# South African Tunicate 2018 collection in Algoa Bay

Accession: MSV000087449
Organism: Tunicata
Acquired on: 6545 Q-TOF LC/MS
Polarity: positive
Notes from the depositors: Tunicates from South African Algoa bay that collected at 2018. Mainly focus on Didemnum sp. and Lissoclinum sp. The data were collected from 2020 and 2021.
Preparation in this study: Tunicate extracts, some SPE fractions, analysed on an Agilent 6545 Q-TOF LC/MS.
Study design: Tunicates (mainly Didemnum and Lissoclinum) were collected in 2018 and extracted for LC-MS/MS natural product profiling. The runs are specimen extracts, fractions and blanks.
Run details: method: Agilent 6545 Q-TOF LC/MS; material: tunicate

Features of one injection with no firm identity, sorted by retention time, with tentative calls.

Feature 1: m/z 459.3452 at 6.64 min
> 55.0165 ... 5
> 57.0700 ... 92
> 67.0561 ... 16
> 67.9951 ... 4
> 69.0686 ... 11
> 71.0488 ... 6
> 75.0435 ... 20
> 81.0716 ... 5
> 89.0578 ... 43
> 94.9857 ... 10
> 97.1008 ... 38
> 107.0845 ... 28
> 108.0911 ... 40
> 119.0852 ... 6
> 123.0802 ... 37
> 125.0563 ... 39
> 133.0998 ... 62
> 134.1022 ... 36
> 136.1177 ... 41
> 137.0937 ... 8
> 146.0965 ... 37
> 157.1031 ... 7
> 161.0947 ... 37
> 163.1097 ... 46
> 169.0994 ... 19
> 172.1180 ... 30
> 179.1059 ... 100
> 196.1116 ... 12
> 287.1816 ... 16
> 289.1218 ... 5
By mass alone: 146.0965 C10H12N+, 119.0852 C9H11+, 97.1008 C7H13+, 75.0435 C3H7O2+, 57.0700 C4H9+.

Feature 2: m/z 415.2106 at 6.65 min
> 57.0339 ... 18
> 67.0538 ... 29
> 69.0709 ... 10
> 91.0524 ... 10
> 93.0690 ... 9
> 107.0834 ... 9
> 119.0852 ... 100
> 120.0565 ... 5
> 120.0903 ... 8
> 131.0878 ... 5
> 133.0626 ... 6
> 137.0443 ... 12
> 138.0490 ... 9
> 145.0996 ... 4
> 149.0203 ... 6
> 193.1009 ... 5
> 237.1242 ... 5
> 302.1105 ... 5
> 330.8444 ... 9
Ion formula probably C24H31O6+. (p = 0.84).
Annotated peaks: 193.1009: C15H13+; 137.0443: C4H9O5+; 119.0852: C9H11+; 93.0690: C7H9+; 67.0538: C5H7+; 57.0339: C3H5O+

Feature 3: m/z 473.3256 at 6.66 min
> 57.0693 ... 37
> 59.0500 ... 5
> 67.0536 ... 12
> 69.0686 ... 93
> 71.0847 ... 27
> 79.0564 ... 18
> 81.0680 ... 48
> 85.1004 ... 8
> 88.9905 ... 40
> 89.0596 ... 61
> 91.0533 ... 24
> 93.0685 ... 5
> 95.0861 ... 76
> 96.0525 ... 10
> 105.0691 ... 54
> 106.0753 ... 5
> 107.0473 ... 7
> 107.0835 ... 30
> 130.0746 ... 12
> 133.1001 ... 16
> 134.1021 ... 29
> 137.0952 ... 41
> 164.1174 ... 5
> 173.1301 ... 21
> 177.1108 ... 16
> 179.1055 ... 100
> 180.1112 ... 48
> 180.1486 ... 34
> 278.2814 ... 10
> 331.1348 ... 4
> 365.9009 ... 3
Ion formula probably C29H45O5+.

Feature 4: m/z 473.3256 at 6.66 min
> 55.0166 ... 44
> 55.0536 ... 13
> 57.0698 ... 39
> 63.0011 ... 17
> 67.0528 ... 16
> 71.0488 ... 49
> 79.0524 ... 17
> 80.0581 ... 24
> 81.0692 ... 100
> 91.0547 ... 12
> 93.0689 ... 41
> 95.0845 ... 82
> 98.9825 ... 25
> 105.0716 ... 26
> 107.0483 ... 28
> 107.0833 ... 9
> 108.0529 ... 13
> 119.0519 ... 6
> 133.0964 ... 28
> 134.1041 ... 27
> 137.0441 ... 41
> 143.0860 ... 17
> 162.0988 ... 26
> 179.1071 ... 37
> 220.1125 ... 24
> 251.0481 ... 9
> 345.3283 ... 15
Ion formula probably C29H45O5+. (p = 0.81).
Annotated peaks: 179.1071: C11H15O2+; 143.0860: C11H11+; 137.0441: C4H9O5+; 107.0483: C7H7O+; 95.0845: C7H11+; 93.0689: C7H9+; 91.0547: C7H7+; 81.0692: C6H9+; 71.0488: C4H7O+; 57.0698: C4H9+; 55.0536: C4H7+

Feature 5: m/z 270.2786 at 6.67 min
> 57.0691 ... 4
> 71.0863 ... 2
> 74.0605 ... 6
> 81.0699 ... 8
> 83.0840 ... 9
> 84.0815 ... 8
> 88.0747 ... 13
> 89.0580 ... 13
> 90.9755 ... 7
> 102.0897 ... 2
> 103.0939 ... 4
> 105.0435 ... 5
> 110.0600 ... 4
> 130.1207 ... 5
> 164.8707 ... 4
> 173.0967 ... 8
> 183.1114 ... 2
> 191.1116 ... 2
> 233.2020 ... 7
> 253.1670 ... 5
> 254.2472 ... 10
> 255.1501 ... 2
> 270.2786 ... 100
Ion formula probably C17H36NO+.

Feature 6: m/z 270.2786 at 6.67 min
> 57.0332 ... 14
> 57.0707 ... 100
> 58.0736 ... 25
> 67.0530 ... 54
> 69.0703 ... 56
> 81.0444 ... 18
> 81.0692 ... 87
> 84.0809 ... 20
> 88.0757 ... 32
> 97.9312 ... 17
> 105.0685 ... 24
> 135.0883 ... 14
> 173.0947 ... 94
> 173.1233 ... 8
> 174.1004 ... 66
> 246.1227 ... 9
Likely formula C17H35NO ([M+H]+, ion C17H36NO+).

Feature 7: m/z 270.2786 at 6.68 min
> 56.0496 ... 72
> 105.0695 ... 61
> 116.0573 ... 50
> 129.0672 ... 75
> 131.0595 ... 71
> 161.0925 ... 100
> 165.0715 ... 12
Composition C17H36NO+; not identified further. A better scan would help confirm this. Much of the strong signal is not assigned to this ion.

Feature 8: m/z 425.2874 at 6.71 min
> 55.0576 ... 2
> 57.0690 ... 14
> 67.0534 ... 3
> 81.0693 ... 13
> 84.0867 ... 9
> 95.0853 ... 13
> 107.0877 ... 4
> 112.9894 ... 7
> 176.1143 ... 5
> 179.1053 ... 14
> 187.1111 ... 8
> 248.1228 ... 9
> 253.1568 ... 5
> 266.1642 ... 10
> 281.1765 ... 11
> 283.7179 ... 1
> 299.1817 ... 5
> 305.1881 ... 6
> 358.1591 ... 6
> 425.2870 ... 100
Composition C22H42NaO6+; not identified further. Another ion of the same compound would help confirm this.
